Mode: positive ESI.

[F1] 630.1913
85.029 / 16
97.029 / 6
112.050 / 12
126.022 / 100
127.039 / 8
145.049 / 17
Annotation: Small ions: 127.039 C6H7O3+, 112.050 C4H6N3O+, 97.029 C5H5O2+, 85.029 C4H5O2+. Observed at 0.3 min.

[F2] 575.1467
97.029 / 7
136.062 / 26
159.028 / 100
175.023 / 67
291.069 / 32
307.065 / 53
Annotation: Small ions: 136.062 C5H6N5+, 97.029 C5H5O2+. Commonly read as 136.062 (protonated adenine), though other structures fit. Observed at 0.4 min.

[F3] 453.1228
66.895 / 3
70.065 / 4
84.081 / 9 = C5H10N+
129.103 / 15 = C6H13N2O+
159.028 / 100 = C5H4N4NaO+
425.408 / 5
453.121 / 20 = C16H22N4NaO10+ (precursor)
Annotation: Likely formula C16H22N4O10 ([M+Na]+, ion C16H22N4NaO10+). Observed at 0.5 min.

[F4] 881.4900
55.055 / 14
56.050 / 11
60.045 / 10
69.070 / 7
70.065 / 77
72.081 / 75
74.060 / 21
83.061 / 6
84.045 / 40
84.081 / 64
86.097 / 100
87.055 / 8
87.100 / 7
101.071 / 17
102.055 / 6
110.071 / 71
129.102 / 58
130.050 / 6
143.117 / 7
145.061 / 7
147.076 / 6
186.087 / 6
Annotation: Small ions: 147.076 C5H11N2O3+, 145.061 C5H9N2O3+, 130.050 C5H8NO3+, 129.102 C6H13N2O+, 110.071 C5H8N3+, 102.055 C4H8NO2+, 101.071 C4H9N2O+, 87.055 C3H7N2O+, 86.097 C5H12N+, 84.081 C5H10N+, 84.045 C4H6NO+, 83.061 C4H7N2+, 74.060 C3H8NO+, 72.081 C4H10N+, 70.065 C4H8N+, 69.070 C5H9+, 60.045 C2H6NO+, 56.050 C3H6N+, 55.055 C4H7+. Commonly read as 110.071 (histidine immonium), 86.097 (leucine or isoleucine immonium), 84.081 (lysine or pipecolate immonium), though other structures fit. Observed at 3.6 min.

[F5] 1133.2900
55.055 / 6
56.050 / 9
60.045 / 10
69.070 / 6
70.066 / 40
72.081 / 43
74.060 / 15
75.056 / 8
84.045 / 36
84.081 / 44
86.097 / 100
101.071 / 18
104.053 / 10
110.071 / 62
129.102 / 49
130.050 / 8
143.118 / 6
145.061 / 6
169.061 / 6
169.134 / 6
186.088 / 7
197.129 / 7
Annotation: Small ions: 169.134 C9H17N2O+, 169.061 C7H9N2O3+, 145.061 C5H9N2O3+, 143.118 C7H15N2O+, 130.050 C5H8NO3+, 129.102 C6H13N2O+, 110.071 C5H8N3+, 101.071 C4H9N2O+, 86.097 C5H12N+, 84.081 C5H10N+, 84.045 C4H6NO+, 75.056 C2H7N2O+, 74.060 C3H8NO+, 72.081 C4H10N+, 70.066 C4H8N+, 69.070 C5H9+, 60.045 C2H6NO+, 55.055 C4H7+. Commonly read as 110.071 (histidine immonium), 86.097 (leucine or isoleucine immonium), 84.081 (lysine or pipecolate immonium), though other structures fit. Observed at 3.6 min.

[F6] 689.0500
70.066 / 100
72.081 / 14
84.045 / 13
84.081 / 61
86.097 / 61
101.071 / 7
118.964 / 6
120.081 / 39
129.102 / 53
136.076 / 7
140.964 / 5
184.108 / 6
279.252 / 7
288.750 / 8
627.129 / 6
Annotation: Small ions: 136.076 C8H10NO+, 129.102 C6H13N2O+, 120.081 C8H10N+, 101.071 C4H9N2O+, 86.097 C5H12N+, 84.081 C5H10N+, 84.045 C4H6NO+, 72.081 C4H10N+, 70.066 C4H8N+. Commonly read as 120.081 (phenylalanine immonium), 86.097 (leucine or isoleucine immonium), 84.081 (lysine or pipecolate immonium), though other structures fit. Observed at 3.9 min.

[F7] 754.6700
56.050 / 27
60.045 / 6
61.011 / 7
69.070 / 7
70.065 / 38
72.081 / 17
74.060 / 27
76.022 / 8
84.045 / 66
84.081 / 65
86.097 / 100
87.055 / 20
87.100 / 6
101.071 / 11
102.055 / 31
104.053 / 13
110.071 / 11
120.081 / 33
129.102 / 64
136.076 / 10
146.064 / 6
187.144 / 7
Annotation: Small ions: 136.076 C8H10NO+, 129.102 C6H13N2O+, 120.081 C8H10N+, 110.071 C5H8N3+, 102.055 C4H8NO2+, 101.071 C4H9N2O+, 87.055 C3H7N2O+, 86.097 C5H12N+, 84.081 C5H10N+, 84.045 C4H6NO+, 74.060 C3H8NO+, 72.081 C4H10N+, 70.065 C4H8N+, 69.070 C5H9+, 60.045 C2H6NO+, 56.050 C3H6N+. Commonly read as 120.081 (phenylalanine immonium), 86.097 (leucine or isoleucine immonium), 84.081 (lysine or pipecolate immonium), though other structures fit. Observed at 4.0 min.

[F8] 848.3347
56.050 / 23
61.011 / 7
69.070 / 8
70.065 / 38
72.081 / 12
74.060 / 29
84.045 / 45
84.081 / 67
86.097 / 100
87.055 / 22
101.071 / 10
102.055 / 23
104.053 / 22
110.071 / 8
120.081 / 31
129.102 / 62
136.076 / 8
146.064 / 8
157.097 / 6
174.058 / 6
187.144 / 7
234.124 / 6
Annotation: Small ions: 157.097 C7H13N2O2+, 136.076 C8H10NO+, 129.102 C6H13N2O+, 120.081 C8H10N+, 110.071 C5H8N3+, 102.055 C4H8NO2+, 101.071 C4H9N2O+, 87.055 C3H7N2O+, 86.097 C5H12N+, 84.081 C5H10N+, 84.045 C4H6NO+, 74.060 C3H8NO+, 72.081 C4H10N+, 70.065 C4H8N+, 69.070 C5H9+, 56.050 C3H6N+. Commonly read as 120.081 (phenylalanine immonium), 86.097 (leucine or isoleucine immonium), 84.081 (lysine or pipecolate immonium), though other structures fit. Observed at 4.0 min.

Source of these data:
Organism or sample type: Mus musculus
Acquired on: Q Exactive
Study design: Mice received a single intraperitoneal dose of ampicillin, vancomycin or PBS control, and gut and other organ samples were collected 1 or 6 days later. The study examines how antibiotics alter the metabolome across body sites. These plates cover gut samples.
Sample metadata: method: reverse phase C18, positive ESI, Q Exactive; extract: methanol-water (1:1); material: liver
Dataset: ABX 3D Mouse Plates 1-16
Accession: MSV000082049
